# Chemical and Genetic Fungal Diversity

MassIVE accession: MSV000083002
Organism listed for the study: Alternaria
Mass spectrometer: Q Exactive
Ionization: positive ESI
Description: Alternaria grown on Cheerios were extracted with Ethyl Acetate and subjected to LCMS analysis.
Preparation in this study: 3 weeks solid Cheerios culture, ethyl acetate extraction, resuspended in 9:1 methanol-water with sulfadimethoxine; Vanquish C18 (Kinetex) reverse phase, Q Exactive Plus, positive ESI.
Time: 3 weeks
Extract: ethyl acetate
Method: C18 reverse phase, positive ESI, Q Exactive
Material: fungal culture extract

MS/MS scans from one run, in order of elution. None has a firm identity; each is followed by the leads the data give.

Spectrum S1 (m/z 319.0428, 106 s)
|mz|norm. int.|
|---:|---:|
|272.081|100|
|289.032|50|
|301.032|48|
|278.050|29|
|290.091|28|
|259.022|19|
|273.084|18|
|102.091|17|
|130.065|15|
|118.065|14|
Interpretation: Best ion formula, uncertain: C13H12NaO8+. A better scan would help confirm this. Some main peaks are unassigned, so the spectrum may be mixed.

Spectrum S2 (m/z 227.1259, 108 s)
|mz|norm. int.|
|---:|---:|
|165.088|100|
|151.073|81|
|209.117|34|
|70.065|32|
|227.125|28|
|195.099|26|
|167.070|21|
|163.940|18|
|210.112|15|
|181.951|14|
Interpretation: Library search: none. Formula: undetermined. Precursor loses CH4O to 195.099. Fragments with one fitting formula: 167.070 C9H11O3+, 70.065 C4H8N+. Often a marker: 70.065 (proline immonium); isomers are possible.

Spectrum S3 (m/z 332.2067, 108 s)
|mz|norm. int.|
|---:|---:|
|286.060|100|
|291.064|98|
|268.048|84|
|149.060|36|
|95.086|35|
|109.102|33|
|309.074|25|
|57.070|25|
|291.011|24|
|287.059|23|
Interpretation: Best ion formula, uncertain: C16H30NO6+. A better scan would help confirm this. Some main peaks are unassigned, so the spectrum may be mixed.

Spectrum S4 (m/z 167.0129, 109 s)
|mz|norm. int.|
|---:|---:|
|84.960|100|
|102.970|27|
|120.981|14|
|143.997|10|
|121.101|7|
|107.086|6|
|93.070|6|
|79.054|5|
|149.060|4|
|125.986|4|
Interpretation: Likely inorganic or metal-containing ion.

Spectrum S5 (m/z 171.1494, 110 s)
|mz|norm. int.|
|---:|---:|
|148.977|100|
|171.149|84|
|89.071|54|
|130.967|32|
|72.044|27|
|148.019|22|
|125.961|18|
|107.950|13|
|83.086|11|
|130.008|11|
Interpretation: Best ion formula, uncertain: C9H19N2O+.

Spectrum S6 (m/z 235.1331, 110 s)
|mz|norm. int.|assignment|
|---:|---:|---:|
|235.133|100|precursor|
|217.086|78||
|189.091|30|C12H13O2+ (loss of C2H6O)|
|175.075|26|C11H11O2+ (loss of C3H8O)|
|161.096|21|C11H13O+ (loss of C3H6O2)|
|175.112|19|C12H15O+ (loss of C2H4O2)|
|191.070|17|C11H11O3+ (loss of C3H8)|
|159.117|14|C12H15+ (loss of C2H4O3)|
|157.101|13|C12H13+ (loss of C2H6O3)|
|189.127|13|C13H17O+ (loss of CH2O2)|
Interpretation: Ion formula C14H19O3+; adduct and structure open. Class: Pyrans.
Ranked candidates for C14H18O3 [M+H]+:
  Phomenin B, CC=C(C)C=C(C)c1cc(OC)c(C)c(=O)o1, p=0.11
  CC=C(C)C=C(C)c1oc(=O)cc(OC)c1C, p=0.07
  something else, p=0.82

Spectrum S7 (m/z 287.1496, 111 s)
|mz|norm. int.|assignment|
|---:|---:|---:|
|113.060|100|C6H9O2+ (loss of C8H14O4)|
|130.065|21||
|165.055|10||
|69.034|6|C4H5O+|
Interpretation: [M+H]+ of C14H22O6; best candidate, uncertain: C=C(C)C(=O)OCCOCCOCCOC(=O)C(=C)C. Class: Carboxylic acids and derivatives.
Ranked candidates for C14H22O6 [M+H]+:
  C=C(C)C(=O)OCCOCCOCCOC(=O)C(=C)C, p=0.65
  something else, p=0.35

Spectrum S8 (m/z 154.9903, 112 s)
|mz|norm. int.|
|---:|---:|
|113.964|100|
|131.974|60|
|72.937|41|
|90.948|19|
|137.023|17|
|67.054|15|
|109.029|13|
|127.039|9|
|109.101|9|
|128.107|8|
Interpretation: Likely inorganic or metal-containing ion.

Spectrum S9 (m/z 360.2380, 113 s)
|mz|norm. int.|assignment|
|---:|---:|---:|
|116.107|100|C6H14NO+|
|360.238|63|precursor|
|123.117|26|C9H15+|
|216.123|18|C10H18NO4+ (loss of C8H16O2)|
|81.070|10|C6H9+|
|76.076|9|C3H10NO+|
|278.051|8||
|319.192|8||
|337.203|7||
|73.029|6|C3H5O2+|
Interpretation: Ion C18H34NO6+, likely [M+H]+ of C18H33NO6; structure open. A better scan would help confirm this.

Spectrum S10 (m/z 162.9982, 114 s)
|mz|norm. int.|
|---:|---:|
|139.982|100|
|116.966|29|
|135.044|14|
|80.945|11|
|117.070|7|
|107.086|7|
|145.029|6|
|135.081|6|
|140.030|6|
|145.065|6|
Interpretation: Likely inorganic or metal-containing ion. A better scan would help confirm this.

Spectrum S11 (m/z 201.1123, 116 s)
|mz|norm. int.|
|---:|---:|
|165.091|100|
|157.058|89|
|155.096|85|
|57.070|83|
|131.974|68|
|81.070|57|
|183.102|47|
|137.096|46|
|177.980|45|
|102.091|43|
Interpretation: Ion C10H17O4+, likely [M+H]+ of C10H16O4; structure open.

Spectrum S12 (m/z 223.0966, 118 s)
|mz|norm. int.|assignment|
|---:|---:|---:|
|181.086|100|C10H13O3+ (loss of C2H2O)|
|223.096|97|precursor|
|111.044|35|C6H7O2+ (loss of C6H8O2)|
|159.969|33||
|149.023|25|C8H5O3+ (loss of C4H10O)|
|205.086|24|C12H13O3+ (loss of H2O)|
|141.959|23||
|113.964|22||
|147.044|19|C9H7O2+ (loss of C3H8O2)|
|149.060|14|C9H9O2+ (loss of C3H6O2)|
Interpretation: Ion C12H15O4+, likely [M+H]+ of C12H14O4; structure open.

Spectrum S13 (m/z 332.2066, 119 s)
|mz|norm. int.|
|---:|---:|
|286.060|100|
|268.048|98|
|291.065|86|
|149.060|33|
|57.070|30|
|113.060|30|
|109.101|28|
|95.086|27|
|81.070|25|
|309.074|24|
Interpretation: Best ion formula, uncertain: C16H30NO6+. A better scan would help confirm this.

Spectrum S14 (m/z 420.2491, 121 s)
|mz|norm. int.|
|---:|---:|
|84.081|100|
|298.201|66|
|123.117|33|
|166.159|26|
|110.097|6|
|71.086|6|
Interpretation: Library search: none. Candidate ion formulas, none certain: C22H34N3O5+ (85% of fragment height); C18H40NNaO6P+ (88% of fragment height). The first would be C22H33N3O5 as [M+H]+. If C22H34N3O5+: main product ions: 298.201 C16H28NO4+, 166.159 C11H20N+, 123.117 C9H15+, 110.097 C7H12N+, 84.081 C5H10N+, 71.086 C5H11+.

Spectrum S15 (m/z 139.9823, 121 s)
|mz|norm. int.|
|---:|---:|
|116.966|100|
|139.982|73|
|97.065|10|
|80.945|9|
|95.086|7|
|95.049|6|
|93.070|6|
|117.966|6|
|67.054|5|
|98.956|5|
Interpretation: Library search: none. Formula: undetermined.

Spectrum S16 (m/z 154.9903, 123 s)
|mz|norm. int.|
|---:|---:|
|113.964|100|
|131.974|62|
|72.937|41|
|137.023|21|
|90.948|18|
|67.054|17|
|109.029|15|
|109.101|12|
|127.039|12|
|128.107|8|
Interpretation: Likely iron adduct ion: FeC4H7N2O+.

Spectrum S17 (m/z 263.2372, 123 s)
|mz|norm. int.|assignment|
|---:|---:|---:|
|263.237|100|precursor|
|245.226|56|C18H29+ (loss of H2O)|
|95.086|53|C7H11+ (loss of C11H20O)|
|81.070|48|C6H9+ (loss of C12H22O)|
|109.101|39|C8H13+ (loss of C10H18O)|
|67.054|26|C5H7+ (loss of C13H24O)|
|124.039|23||
|133.101|22|C10H13+ (loss of C8H18O)|
|213.034|22||
|147.117|21|C11H15+ (loss of C7H16O)|
Interpretation: Ion formula C18H31O+; adduct and structure open. Class: Fatty Acyls.

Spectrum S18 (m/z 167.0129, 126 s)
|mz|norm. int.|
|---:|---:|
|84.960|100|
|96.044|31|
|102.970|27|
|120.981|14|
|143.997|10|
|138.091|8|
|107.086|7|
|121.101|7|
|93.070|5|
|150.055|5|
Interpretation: Likely calcium adduct ion: CaC5H7N2O2+. A better scan would help confirm this.

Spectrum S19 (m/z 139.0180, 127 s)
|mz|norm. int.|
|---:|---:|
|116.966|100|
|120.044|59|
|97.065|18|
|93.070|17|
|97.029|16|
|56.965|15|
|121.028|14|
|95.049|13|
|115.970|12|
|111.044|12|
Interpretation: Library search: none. Formula: undetermined.

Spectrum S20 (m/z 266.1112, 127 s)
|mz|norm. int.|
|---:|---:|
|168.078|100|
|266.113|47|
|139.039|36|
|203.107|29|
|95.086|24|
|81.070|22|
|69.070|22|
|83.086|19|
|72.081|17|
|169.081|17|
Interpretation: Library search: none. Formula: undetermined. Fragments with one fitting formula: 139.039 C7H7O3+, 83.086 C6H11+, 81.070 C6H9+, 72.081 C4H10N+, 69.070 C5H9+.

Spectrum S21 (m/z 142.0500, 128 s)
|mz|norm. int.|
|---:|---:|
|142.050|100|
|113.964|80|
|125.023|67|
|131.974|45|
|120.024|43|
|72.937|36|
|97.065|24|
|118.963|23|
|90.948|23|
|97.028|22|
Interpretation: Ion formula C6H8NO3+; adduct and structure open. A better scan would help confirm this.

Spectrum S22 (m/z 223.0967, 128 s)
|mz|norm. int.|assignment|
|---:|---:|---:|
|181.086|100|C10H13O3+ (loss of C2H2O)|
|223.096|94|precursor|
|147.044|55|C9H7O2+ (loss of C3H8O2)|
|159.969|46||
|111.044|35|C6H7O2+ (loss of C6H8O2)|
|113.964|31||
|141.959|29||
|205.085|23|C12H13O3+ (loss of H2O)|
|149.023|20|C8H5O3+ (loss of C4H10O)|
|131.974|15||
Interpretation: Ion C12H15O4+, likely [M+H]+ of C12H14O4; structure open.

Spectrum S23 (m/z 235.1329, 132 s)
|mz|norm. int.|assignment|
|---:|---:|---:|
|235.132|100|precursor|
|217.085|78||
|185.039|34||
|189.091|29|C12H13O2+ (loss of C2H6O)|
|175.075|25|C11H11O2+ (loss of C3H8O)|
|213.034|20||
|161.096|18|C11H13O+ (loss of C3H6O2)|
|191.070|17|C11H11O3+ (loss of C3H8)|
|175.112|17|C12H15O+ (loss of C2H4O2)|
|189.127|15|C13H17O+ (loss of CH2O2)|
Interpretation: Ion formula C14H19O3+; adduct and structure open.
Ranked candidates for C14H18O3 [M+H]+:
  CC1=CC2C(C(C)C)CC1C1C(=O)OC(=O)C21, p=0.21
  CC(C)C1=CC2C(C)CC1C1C(=O)OC(=O)C21, p=0.03
  something else, p=0.76

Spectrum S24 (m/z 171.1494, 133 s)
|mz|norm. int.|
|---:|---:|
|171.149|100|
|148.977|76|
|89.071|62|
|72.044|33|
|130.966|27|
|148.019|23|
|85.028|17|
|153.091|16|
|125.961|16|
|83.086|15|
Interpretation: Ion formula C9H19N2O+; adduct and structure open. A better scan would help confirm this.

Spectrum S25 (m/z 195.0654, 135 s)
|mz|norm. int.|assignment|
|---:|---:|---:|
|153.091|100||
|125.023|53|C6H5O3+ (loss of C4H6O)|
|181.086|49||
|142.050|45||
|139.039|36|C7H7O3+ (loss of C3H4O)|
|125.060|33|C7H9O2+ (loss of C3H2O2)|
|137.060|32|C8H9O2+ (loss of C2H2O2)|
|180.102|30||
|139.075|26|C8H11O2+ (loss of C2O2)|
|111.080|16|C7H11O+ (loss of C3O3)|
Interpretation: Ion C10H11O4+, likely [M+H]+ of C10H10O4; structure open.

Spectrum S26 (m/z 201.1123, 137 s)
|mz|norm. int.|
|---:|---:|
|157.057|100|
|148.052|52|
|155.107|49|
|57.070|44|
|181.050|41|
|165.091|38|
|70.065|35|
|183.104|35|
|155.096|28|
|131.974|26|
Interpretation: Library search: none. Formula: undetermined. Precursor loses 2 H2O to 165.091, CH2O2 to 155.107. Fragments with one fitting formula: 155.107 C9H15O2+, 70.065 C4H8N+, 57.070 C4H9+. Often a marker: 70.065 (proline immonium); isomers are possible.

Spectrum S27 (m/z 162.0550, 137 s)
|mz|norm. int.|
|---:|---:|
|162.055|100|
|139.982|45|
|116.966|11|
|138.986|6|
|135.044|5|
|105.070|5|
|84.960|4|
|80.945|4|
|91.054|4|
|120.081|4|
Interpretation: Best ion formula, uncertain: C9H8NO2+. A better scan would help confirm this.

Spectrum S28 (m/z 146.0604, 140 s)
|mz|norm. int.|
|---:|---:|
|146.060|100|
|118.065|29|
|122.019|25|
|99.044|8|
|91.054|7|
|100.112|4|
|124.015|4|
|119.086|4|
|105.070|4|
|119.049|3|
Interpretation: Best ion formula, uncertain: C9H8NO+.

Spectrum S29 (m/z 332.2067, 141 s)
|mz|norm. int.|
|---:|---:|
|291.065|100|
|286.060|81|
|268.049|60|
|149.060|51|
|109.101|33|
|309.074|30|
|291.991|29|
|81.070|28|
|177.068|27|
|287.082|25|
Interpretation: Best ion formula, uncertain: C16H30NO6+. A better scan would help confirm this. Some main peaks are unassigned, so the spectrum may be mixed.

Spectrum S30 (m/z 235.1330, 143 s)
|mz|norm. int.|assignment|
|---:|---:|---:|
|235.132|100|precursor|
|217.085|78||
|189.091|29|C12H13O2+ (loss of C2H6O)|
|175.075|26|C11H11O2+ (loss of C3H8O)|
|175.112|19|C12H15O+ (loss of C2H4O2)|
|161.096|18|C11H13O+ (loss of C3H6O2)|
|123.079|18||
|191.070|16|C11H11O3+ (loss of C3H8)|
|157.101|15|C12H13+ (loss of C2H6O3)|
|159.117|15|C12H15+ (loss of C2H4O3)|
Interpretation: Ion formula C14H19O3+; adduct and structure open. Class: Pyrans.
Ranked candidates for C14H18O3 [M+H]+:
  Phomenin B, CC=C(C)C=C(C)c1cc(OC)c(C)c(=O)o1, p=0.10
  CC=C(C)C=C(C)c1oc(=O)cc(OC)c1C, p=0.07
  something else, p=0.83
